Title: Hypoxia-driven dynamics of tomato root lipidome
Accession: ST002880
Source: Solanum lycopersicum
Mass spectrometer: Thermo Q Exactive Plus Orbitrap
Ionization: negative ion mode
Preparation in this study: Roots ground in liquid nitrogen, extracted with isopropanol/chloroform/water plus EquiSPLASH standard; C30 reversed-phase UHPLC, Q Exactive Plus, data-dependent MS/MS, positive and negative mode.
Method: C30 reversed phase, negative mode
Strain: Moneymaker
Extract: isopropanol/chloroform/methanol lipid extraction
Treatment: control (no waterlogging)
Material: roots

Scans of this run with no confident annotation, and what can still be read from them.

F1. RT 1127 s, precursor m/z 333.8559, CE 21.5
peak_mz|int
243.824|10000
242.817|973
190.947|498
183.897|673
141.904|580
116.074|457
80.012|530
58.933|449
Reads as inorganic or metal-containing ion. A better scan would help confirm this.

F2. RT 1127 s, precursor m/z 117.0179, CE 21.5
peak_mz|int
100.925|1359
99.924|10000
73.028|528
Reads as inorganic or metal-containing ion. The spectrum may be mixed.

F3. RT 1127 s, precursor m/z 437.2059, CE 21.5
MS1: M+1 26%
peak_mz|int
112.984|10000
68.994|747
Ion formula probably C23H30N2NaO5-. This ion alone may not settle the call.

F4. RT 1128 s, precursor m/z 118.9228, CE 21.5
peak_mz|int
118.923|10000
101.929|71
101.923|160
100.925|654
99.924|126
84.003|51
Reads as inorganic or metal-containing ion.

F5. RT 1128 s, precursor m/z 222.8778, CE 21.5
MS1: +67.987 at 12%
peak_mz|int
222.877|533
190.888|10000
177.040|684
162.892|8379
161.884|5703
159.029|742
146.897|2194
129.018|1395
Reads as inorganic or metal-containing ion.

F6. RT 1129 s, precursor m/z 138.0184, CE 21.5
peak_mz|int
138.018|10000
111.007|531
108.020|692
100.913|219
Reads as inorganic or metal-containing ion. A better scan would help confirm this.

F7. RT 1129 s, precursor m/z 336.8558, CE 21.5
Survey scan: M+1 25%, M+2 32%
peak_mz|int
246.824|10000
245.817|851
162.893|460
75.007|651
Reads as inorganic or metal-containing ion.

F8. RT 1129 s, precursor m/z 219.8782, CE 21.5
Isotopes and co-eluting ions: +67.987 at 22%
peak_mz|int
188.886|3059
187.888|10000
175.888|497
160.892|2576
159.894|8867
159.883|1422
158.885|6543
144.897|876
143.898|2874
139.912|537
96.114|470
Reads as inorganic or metal-containing ion.

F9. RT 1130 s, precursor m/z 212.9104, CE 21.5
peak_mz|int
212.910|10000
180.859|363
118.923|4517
Reads as inorganic or metal-containing ion.

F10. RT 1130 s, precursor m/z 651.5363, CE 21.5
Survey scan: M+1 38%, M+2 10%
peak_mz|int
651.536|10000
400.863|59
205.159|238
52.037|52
Likely formula C43H72O4 ([M-H]-, ion C43H71O4-). A better scan would help confirm this.
Annotated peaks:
- m/z 205.159 C14H21O-
- m/z 651.536 C43H71O4- (precursor)

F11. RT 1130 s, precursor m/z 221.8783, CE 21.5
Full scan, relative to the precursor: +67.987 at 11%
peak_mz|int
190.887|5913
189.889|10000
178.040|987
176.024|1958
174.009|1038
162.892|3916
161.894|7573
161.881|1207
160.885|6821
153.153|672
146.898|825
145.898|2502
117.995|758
Reads as inorganic or metal-containing ion.

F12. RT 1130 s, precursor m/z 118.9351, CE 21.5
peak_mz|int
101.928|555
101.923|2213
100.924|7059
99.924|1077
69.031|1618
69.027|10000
Reads as inorganic or metal-containing ion. A better scan would help confirm this. The spectrum may be mixed.

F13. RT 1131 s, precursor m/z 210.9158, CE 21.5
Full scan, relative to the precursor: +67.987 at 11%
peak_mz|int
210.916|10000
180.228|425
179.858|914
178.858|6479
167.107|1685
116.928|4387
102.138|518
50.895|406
Reads as inorganic or metal-containing ion.

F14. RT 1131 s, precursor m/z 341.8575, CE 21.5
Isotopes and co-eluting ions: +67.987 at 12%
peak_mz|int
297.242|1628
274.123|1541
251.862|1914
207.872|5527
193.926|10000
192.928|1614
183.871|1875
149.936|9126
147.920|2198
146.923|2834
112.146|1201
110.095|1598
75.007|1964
Reads as inorganic or metal-containing ion.

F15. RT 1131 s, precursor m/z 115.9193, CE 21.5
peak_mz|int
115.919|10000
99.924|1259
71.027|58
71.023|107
Reads as inorganic or metal-containing ion. A better scan would help confirm this.
